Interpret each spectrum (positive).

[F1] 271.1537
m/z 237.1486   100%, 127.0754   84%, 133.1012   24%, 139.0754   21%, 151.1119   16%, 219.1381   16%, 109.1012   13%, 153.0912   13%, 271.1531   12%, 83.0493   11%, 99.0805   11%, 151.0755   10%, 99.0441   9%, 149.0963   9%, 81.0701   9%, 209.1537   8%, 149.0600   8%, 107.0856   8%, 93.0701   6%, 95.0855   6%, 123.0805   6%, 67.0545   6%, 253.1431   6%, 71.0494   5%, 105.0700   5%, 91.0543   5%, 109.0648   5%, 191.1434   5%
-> The ion is C14H23O5+. This ion alone may not settle the call. tR 2.6 min.
Peak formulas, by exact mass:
- 271.1531: C14H23O5+ (precursor)
- 253.1431: C14H21O4+ (H2O lost)
- 209.1537: C13H21O2+ (CH2O3 lost)
- 191.1434: C13H19O+ (CH4O4 lost)
- 153.0912: C9H13O2+
- 151.1119: C10H15O+
- 151.0755: C9H11O2+
- 149.0963: C10H13O+
- 149.0600: C9H9O2+
- 139.0754: C8H11O2+
- 133.1012: C10H13+
- 127.0754: C7H11O2+
- 123.0805: C8H11O+
- 109.1012: C8H13+
- 109.0648: C7H9O+
- 107.0856: C8H11+
- 105.0700: C8H9+
- 99.0805: C6H11O+
- 99.0441: C5H7O2+
- 95.0855: C7H11+
- 93.0701: C7H9+
- 91.0543: C7H7+
- 83.0493: C5H7O+
- 81.0701: C6H9+
- 71.0494: C4H7O+
- 67.0545: C5H7+

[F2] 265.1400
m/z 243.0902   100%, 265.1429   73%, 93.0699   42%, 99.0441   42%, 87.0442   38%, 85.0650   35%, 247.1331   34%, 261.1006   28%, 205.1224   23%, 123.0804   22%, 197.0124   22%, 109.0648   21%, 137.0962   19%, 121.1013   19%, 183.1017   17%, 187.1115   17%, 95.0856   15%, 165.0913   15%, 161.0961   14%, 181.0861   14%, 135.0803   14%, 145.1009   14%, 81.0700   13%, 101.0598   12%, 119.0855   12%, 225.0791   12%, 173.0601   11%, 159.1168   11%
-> Likely formula C13H22O4 ([M+Na]+, ion C13H22NaO4+). This ion alone may not settle the call. tR 2.6 min.
Peak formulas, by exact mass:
- 265.1429: C13H22NaO4+ (precursor)
- 205.1224: C13H17O2+ (H5NaO2 lost)
- 187.1115: C13H15O+ (H7NaO3 lost)
- 183.1017: C10H15O3+ (C3H7NaO lost)
- 181.0861: C10H13O3+ (C3H9NaO lost)
- 165.0913: C10H13O2+
- 161.0961: C11H13O+
- 159.1168: C12H15+
- 145.1009: C11H13+
- 137.0962: C9H13O+
- 135.0803: C9H11O+
- 123.0804: C8H11O+
- 121.1013: C9H13+
- 119.0855: C9H11+
- 109.0648: C7H9O+
- 101.0598: C5H9O2+
- 99.0441: C5H7O2+
- 95.0856: C7H11+
- 93.0699: C7H9+
- 87.0442: C4H7O2+
- 85.0650: C5H9O+
- 81.0700: C6H9+

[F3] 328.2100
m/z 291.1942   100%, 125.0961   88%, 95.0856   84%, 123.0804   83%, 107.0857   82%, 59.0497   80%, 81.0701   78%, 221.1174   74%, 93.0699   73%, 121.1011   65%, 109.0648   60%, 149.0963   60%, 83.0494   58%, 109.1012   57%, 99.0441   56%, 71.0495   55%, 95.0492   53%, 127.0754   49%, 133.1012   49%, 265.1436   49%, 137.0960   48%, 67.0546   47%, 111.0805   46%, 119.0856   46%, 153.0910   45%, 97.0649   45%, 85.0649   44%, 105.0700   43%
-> Best ion formula, uncertain: C17H30NO5+. This scan alone may not settle the call. tR 2.6 min.
Peak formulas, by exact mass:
- 265.1436: C15H21O4+ (C2H9NO lost)
- 153.0910: C9H13O2+
- 149.0963: C10H13O+
- 137.0960: C9H13O+
- 133.1012: C10H13+
- 127.0754: C7H11O2+
- 125.0961: C8H13O+
- 123.0804: C8H11O+
- 121.1011: C9H13+
- 119.0856: C9H11+
- 111.0805: C7H11O+
- 109.1012: C8H13+
- 109.0648: C7H9O+
- 107.0857: C8H11+
- 105.0700: C8H9+
- 99.0441: C5H7O2+
- 97.0649: C6H9O+
- 95.0856: C7H11+
- 95.0492: C6H7O+
- 93.0699: C7H9+
- 85.0649: C5H9O+
- 83.0494: C5H7O+
- 81.0701: C6H9+
- 71.0495: C4H7O+
- 67.0546: C5H7+
- 59.0497: C3H7O+

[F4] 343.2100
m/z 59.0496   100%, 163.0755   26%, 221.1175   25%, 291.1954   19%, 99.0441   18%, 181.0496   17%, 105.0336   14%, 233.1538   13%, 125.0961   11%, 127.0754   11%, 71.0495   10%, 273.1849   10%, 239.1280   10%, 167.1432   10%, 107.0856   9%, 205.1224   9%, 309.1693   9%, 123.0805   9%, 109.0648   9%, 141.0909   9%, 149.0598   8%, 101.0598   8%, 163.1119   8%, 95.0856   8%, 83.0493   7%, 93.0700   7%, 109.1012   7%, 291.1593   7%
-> Best ion formula, uncertain: C18H31O6+. tR 2.6 min.
Peak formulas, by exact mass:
- 309.1693: C17H25O5+ (CH6O lost)
- 291.1593: C17H23O4+ (CH8O2 lost)
- 239.1280: C13H19O4+
- 233.1538: C15H21O2+
- 181.0496: C9H9O4+
- 167.1432: C11H19O+
- 163.1119: C11H15O+
- 163.0755: C10H11O2+
- 149.0598: C9H9O2+
- 141.0909: C8H13O2+
- 127.0754: C7H11O2+
- 125.0961: C8H13O+
- 123.0805: C8H11O+
- 109.1012: C8H13+
- 109.0648: C7H9O+
- 107.0856: C8H11+
- 105.0336: C7H5O+
- 101.0598: C5H9O2+
- 99.0441: C5H7O2+
- 95.0856: C7H11+
- 93.0700: C7H9+
- 83.0493: C5H7O+
- 71.0495: C4H7O+
- 59.0496: C3H7O+

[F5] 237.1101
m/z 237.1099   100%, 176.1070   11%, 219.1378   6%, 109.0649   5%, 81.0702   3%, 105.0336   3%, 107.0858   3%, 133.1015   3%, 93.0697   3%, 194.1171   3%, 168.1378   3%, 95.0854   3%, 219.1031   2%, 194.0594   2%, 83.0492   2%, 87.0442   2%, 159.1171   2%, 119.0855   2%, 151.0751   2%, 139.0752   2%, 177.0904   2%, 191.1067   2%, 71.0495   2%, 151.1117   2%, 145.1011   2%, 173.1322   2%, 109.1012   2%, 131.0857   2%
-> The ion is C11H18NaO4+. This ion alone may not settle the call. tR 2.7 min.
Peak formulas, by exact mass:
- 237.1099: C11H18NaO4+ (precursor)
- 177.0904: C11H13O2+ (H5NaO2 lost)
- 151.1117: C10H15O+ (CH3NaO3 lost)
- 151.0751: C9H11O2+ (C2H7NaO2 lost)
- 145.1011: C11H13+ (H5NaO4 lost)
- 139.0752: C8H11O2+ (C3H7NaO2 lost)
- 133.1015: C10H13+
- 131.0857: C10H11+
- 119.0855: C9H11+
- 109.1012: C8H13+
- 109.0649: C7H9O+
- 107.0858: C8H11+
- 105.0336: C7H5O+
- 95.0854: C7H11+
- 93.0697: C7H9+
- 87.0442: C4H7O2+
- 83.0492: C5H7O+
- 81.0702: C6H9+
- 71.0495: C4H7O+

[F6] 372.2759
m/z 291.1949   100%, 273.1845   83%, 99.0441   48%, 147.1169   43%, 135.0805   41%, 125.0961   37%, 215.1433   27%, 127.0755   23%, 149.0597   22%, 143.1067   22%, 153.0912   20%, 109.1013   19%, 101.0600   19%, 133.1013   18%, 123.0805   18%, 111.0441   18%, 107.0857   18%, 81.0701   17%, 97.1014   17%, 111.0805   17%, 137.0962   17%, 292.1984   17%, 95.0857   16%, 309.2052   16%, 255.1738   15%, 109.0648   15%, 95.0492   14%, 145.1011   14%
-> Likely formula C20H34O5 ([M+NH4]+, ion C20H38NO5+). This scan alone may not settle the call. tR 2.7 min.
Peak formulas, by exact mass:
- 309.2052: C18H29O4+ (C2H9NO lost)
- 291.1949: C18H27O3+ (C2H11NO2 lost)
- 273.1845: C18H25O2+ (C2H13NO3 lost)
- 255.1738: C18H23O+
- 153.0912: C9H13O2+
- 149.0597: C9H9O2+
- 147.1169: C11H15+
- 145.1011: C11H13+
- 143.1067: C8H15O2+
- 137.0962: C9H13O+
- 135.0805: C9H11O+
- 133.1013: C10H13+
- 127.0755: C7H11O2+
- 125.0961: C8H13O+
- 123.0805: C8H11O+
- 111.0805: C7H11O+
- 111.0441: C6H7O2+
- 109.1013: C8H13+
- 109.0648: C7H9O+
- 107.0857: C8H11+
- 101.0600: C5H9O2+
- 99.0441: C5H7O2+
- 97.1014: C7H13+
- 95.0857: C7H11+
- 95.0492: C6H7O+
- 81.0701: C6H9+

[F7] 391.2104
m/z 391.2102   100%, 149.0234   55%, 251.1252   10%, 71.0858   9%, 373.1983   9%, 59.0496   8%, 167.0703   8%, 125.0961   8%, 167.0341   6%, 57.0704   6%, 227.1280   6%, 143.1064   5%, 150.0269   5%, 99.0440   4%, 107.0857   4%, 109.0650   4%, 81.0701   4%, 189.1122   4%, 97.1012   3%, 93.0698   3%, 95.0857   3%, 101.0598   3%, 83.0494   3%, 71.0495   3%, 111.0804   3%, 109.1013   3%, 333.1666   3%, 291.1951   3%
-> Likely formula C20H32O6 ([M+Na]+, ion C20H32NaO6+). tR 2.7 min.
Peak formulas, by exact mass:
- 391.2102: C20H32NaO6+ (precursor)
- 373.1983: C20H30NaO5+ (H2O lost)
- 333.1666: C17H26NaO5+ (C3H6O lost)
- 291.1951: C18H27O3+
- 251.1252: C12H20NaO4+
- 227.1280: C12H19O4+
- 189.1122: C9H17O4+
- 167.0703: C9H11O3+
- 167.0341: C8H7O4+
- 149.0234: C8H5O3+
- 143.1064: C8H15O2+
- 125.0961: C8H13O+
- 111.0804: C7H11O+
- 109.1013: C8H13+
- 109.0650: C7H9O+
- 107.0857: C8H11+
- 101.0598: C5H9O2+
- 99.0440: C5H7O2+
- 97.1012: C7H13+
- 95.0857: C7H11+
- 93.0698: C7H9+
- 83.0494: C5H7O+
- 81.0701: C6H9+
- 71.0858: C5H11+
- 71.0495: C4H7O+
- 59.0496: C3H7O+
- 57.0704: C4H9+

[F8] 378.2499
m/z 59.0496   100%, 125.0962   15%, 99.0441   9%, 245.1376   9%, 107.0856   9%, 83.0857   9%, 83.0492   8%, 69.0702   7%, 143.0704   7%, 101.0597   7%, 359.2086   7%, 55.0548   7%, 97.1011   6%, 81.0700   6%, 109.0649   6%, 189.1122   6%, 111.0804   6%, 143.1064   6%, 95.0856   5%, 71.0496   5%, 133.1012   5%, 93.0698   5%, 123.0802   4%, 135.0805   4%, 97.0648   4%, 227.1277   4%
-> Likely formula C18H32O7 ([M+NH4]+, ion C18H36NO7+). tR 2.7 min.
Peak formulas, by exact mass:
- 245.1376: C12H21O5+
- 189.1122: C9H17O4+
- 143.1064: C8H15O2+
- 143.0704: C7H11O3+
- 135.0805: C9H11O+
- 133.1012: C10H13+
- 125.0962: C8H13O+
- 123.0802: C8H11O+
- 111.0804: C7H11O+
- 109.0649: C7H9O+
- 107.0856: C8H11+
- 101.0597: C5H9O2+
- 99.0441: C5H7O2+
- 97.1011: C7H13+
- 97.0648: C6H9O+
- 95.0856: C7H11+
- 93.0698: C7H9+
- 83.0857: C6H11+
- 83.0492: C5H7O+
- 81.0700: C6H9+
- 71.0496: C4H7O+
- 69.0702: C5H9+
- 59.0496: C3H7O+
- 55.0548: C4H7+

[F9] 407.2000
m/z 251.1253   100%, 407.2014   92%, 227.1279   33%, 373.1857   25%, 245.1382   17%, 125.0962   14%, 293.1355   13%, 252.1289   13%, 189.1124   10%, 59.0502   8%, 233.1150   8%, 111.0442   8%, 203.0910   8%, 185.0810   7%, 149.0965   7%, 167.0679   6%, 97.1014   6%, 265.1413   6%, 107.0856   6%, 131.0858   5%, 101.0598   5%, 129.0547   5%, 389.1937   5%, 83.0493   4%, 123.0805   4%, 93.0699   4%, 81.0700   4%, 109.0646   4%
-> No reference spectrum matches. No confident formula. Small ions: 149.0965 C10H13O+, 131.0858 C10H11+, 125.0962 C8H13O+, 107.0856 C8H11+, 97.1014 C7H13+. tR 2.7 min.

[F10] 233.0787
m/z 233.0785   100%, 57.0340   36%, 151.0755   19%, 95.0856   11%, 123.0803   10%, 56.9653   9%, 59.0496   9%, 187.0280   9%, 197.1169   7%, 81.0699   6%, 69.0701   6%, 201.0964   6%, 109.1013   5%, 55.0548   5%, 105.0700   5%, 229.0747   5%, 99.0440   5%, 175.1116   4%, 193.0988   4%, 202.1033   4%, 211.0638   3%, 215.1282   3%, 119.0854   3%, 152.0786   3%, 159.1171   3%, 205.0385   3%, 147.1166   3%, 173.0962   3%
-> Likely formula C11H14O4 ([M+Na]+, ion C11H14NaO4+). tR 2.7 min.
Peak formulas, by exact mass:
- 233.0785: C11H14NaO4+ (precursor)
- 151.0755: C9H11O2+ (C2H3NaO2 lost)
- 123.0803: C8H11O+
- 119.0854: C9H11+
- 109.1013: C8H13+
- 105.0700: C8H9+
- 99.0440: C5H7O2+
- 95.0856: C7H11+
- 81.0699: C6H9+
- 69.0701: C5H9+
- 59.0496: C3H7O+
- 57.0340: C3H5O+
- 55.0548: C4H7+
Chance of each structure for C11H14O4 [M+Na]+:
- COc1ccc(CCC(=O)O)cc1OC, p=8%
- CC12C(=O)OC(=O)C1(C)C1CCCC2O1, p=3%
- something else, p=89%

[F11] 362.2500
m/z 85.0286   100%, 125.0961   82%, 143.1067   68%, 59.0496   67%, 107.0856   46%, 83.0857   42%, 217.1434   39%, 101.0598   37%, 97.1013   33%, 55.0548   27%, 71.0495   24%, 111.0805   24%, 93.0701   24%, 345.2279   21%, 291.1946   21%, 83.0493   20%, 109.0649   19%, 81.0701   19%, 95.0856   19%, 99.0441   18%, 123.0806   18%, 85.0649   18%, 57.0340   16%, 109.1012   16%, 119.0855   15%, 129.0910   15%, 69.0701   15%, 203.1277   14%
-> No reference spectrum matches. No confident formula. Small ions: 123.0806 C8H11O+, 119.0855 C9H11+, 109.1012 C8H13+, 107.0856 C8H11+, 101.0598 C5H9O2+, 97.1013 C7H13+, 95.0856 C7H11+, 93.0701 C7H9+, 85.0649 C5H9O+, 85.0286 C4H5O2+, 83.0857 C6H11+, 83.0493 C5H7O+, 81.0701 C6H9+, 71.0495 C4H7O+, 69.0701 C5H9+, 59.0496 C3H7O+, 57.0340 C3H5O+, 55.0548 C4H7+. tR 2.7 min.

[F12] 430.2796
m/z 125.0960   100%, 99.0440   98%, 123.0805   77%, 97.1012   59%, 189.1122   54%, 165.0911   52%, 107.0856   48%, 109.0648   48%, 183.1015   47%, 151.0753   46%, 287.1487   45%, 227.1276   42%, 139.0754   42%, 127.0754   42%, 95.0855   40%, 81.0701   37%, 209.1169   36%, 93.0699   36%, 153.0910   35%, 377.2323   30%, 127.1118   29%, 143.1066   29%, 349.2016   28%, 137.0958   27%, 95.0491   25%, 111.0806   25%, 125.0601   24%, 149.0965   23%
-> Likely formula C22H36O7 ([M+NH4]+, ion C22H40NO7+). tR 2.7 min.
Peak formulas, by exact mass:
- 377.2323: C22H33O5+ (2 H2O + NH3 lost)
- 349.2016: C20H29O5+ (C2H11NO2 lost)
- 287.1487: C14H23O6+
- 227.1276: C12H19O4+
- 209.1169: C12H17O3+
- 189.1122: C9H17O4+
- 183.1015: C10H15O3+
- 165.0911: C10H13O2+
- 153.0910: C9H13O2+
- 151.0753: C9H11O2+
- 149.0965: C10H13O+
- 143.1066: C8H15O2+
- 139.0754: C8H11O2+
- 137.0958: C9H13O+
- 127.1118: C8H15O+
- 127.0754: C7H11O2+
- 125.0960: C8H13O+
- 125.0601: C7H9O2+
- 123.0805: C8H11O+
- 111.0806: C7H11O+
- 109.0648: C7H9O+
- 107.0856: C8H11+
- 99.0440: C5H7O2+
- 97.1012: C7H13+
- 95.0855: C7H11+
- 95.0491: C6H7O+
- 93.0699: C7H9+
- 81.0701: C6H9+

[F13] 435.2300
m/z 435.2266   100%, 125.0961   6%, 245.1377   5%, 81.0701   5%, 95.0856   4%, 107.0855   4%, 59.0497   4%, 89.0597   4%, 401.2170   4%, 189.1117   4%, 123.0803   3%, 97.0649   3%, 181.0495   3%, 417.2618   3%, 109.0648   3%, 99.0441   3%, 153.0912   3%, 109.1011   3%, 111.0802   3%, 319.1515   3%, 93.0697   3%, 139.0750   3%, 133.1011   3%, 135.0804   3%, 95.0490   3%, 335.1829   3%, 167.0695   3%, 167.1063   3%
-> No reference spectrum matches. Ranked ion formulas (unconfirmed): C24H36O5P+ 0.43. Small ions: 133.1011 C10H13+, 109.1011 C8H13+, 107.0855 C8H11+, 97.0649 C6H9O+, 95.0856 C7H11+, 93.0697 C7H9+, 89.0597 C4H9O2+, 81.0701 C6H9+, 59.0497 C3H7O+. tR 2.7 min.

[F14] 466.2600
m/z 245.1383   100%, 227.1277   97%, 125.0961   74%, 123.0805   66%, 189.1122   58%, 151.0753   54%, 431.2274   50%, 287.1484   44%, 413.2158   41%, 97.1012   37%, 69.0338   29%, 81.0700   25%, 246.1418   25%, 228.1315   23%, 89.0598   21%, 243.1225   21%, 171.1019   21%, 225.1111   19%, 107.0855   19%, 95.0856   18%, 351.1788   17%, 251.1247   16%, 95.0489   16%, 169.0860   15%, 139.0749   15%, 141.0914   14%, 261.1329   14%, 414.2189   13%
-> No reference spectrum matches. Ranked ion formulas (unconfirmed): C25H40NO5S+ 0.13. Small ions: 171.1019 C9H15O3+, 141.0914 C8H13O2+, 107.0855 C8H11+, 97.1012 C7H13+, 95.0856 C7H11+, 89.0598 C4H9O2+, 81.0700 C6H9+, 69.0338 C4H5O+. tR 2.7 min.

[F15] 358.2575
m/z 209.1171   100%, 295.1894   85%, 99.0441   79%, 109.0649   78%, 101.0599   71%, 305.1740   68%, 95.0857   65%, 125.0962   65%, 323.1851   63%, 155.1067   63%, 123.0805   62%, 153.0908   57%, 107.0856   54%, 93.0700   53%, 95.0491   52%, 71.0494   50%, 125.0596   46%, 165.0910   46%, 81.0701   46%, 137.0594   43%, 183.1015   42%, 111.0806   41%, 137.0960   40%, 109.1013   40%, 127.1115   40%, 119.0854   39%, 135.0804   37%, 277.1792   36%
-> Likely formula C19H32O5 ([M+NH4]+, ion C19H36NO5+). This scan alone may not settle the call. tR 2.7 min.
Peak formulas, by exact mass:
- 295.1894: C17H27O4+ (C2H9NO lost)
- 277.1792: C17H25O3+ (C2H11NO2 lost)
- 183.1015: C10H15O3+
- 165.0910: C10H13O2+
- 155.1067: C9H15O2+
- 153.0908: C9H13O2+
- 137.0960: C9H13O+
- 137.0594: C8H9O2+
- 135.0804: C9H11O+
- 127.1115: C8H15O+
- 125.0962: C8H13O+
- 125.0596: C7H9O2+
- 123.0805: C8H11O+
- 119.0854: C9H11+
- 111.0806: C7H11O+
- 109.1013: C8H13+
- 109.0649: C7H9O+
- 107.0856: C8H11+
- 101.0599: C5H9O2+
- 99.0441: C5H7O2+
- 95.0857: C7H11+
- 95.0491: C6H7O+
- 93.0700: C7H9+
- 81.0701: C6H9+
- 71.0494: C4H7O+

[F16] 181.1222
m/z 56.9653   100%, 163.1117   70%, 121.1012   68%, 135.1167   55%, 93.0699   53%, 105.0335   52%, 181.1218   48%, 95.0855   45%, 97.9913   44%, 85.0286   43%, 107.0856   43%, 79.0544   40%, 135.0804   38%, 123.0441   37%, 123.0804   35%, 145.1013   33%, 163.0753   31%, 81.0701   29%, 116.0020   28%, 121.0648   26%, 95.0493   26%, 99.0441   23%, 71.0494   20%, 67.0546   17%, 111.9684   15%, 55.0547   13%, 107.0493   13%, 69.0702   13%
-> The ion is C11H17O2+. tR 2.7 min.
Peak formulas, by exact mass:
- 181.1218: C11H17O2+ (precursor)
- 163.1117: C11H15O+ (H2O lost)
- 145.1013: C11H13+ (2 H2O lost)
- 135.1167: C10H15+ (CH2O2 lost)
- 135.0804: C9H11O+ (C2H6O lost)
- 123.0804: C8H11O+ (C3H6O lost)
- 123.0441: C7H7O2+ (C4H10 lost)
- 121.1012: C9H13+ (C2H4O2 lost)
- 121.0648: C8H9O+ (C3H8O lost)
- 107.0856: C8H11+ (C3H6O2 lost)
- 107.0493: C7H7O+ (C4H10O lost)
- 99.0441: C5H7O2+ (C6H10 lost)
- 95.0855: C7H11+ (C4H6O2 lost)
- 95.0493: C6H7O+ (C5H10O lost)
- 93.0699: C7H9+ (C4H8O2 lost)
- 85.0286: C4H5O2+ (C7H12 lost)
- 81.0701: C6H9+
- 79.0544: C6H7+
- 71.0494: C4H7O+
- 69.0702: C5H9+
- 67.0546: C5H7+
- 55.0547: C4H7+

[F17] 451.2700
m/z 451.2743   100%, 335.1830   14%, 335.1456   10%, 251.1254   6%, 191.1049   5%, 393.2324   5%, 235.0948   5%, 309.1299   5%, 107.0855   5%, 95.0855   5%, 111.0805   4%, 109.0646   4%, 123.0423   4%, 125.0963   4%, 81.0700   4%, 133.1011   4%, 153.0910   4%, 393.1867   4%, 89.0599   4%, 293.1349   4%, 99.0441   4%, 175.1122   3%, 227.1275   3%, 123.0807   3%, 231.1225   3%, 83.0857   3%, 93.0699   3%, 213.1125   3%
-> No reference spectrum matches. No confident formula. Small ions: 133.1011 C10H13+, 125.0963 C8H13O+, 123.0807 C8H11O+, 107.0855 C8H11+, 95.0855 C7H11+, 93.0699 C7H9+, 89.0599 C4H9O2+, 83.0857 C6H11+, 81.0700 C6H9+. tR 2.7 min.

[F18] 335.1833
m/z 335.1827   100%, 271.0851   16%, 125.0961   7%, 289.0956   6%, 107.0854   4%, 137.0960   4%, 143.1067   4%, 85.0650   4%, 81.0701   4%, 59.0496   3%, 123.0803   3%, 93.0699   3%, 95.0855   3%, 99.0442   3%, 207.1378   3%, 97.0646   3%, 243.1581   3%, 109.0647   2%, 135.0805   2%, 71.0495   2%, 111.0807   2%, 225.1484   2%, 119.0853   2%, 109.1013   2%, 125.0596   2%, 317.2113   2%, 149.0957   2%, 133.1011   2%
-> Best ion formula, uncertain: C17H28NaO5+. This scan alone may not settle the call. tR 2.7 min.
Peak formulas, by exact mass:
- 335.1827: C17H28NaO5+ (precursor)
- 225.1484: C13H21O3+
- 207.1378: C13H19O2+
- 149.0957: C10H13O+
- 143.1067: C8H15O2+
- 137.0960: C9H13O+
- 135.0805: C9H11O+
- 133.1011: C10H13+
- 125.0961: C8H13O+
- 125.0596: C7H9O2+
- 123.0803: C8H11O+
- 119.0853: C9H11+
- 111.0807: C7H11O+
- 109.1013: C8H13+
- 109.0647: C7H9O+
- 107.0854: C8H11+
- 99.0442: C5H7O2+
- 97.0646: C6H9O+
- 95.0855: C7H11+
- 93.0699: C7H9+
- 85.0650: C5H9O+
- 81.0701: C6H9+
- 71.0495: C4H7O+
- 59.0496: C3H7O+

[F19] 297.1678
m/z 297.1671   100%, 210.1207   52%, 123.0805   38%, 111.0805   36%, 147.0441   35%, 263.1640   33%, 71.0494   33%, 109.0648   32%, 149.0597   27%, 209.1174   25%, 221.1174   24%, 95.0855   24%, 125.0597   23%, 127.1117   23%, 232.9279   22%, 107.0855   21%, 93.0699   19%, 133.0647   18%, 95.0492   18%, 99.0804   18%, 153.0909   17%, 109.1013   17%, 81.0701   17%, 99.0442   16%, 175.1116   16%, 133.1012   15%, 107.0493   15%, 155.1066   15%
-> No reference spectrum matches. No confident formula. Small ions: 133.1012 C10H13+, 109.1013 C8H13+, 107.0855 C8H11+, 107.0493 C7H7O+, 99.0442 C5H7O2+, 95.0855 C7H11+, 93.0699 C7H9+, 81.0701 C6H9+, 71.0494 C4H7O+. tR 2.7 min.

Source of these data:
Organism or sample type: Homo sapiens
MS platform: Q Exactive
Sample: method: C18 reverse phase, positive ESI, Q Exactive; extract: ethanol-water (9:1); time: day 2; material: oral cavity swab
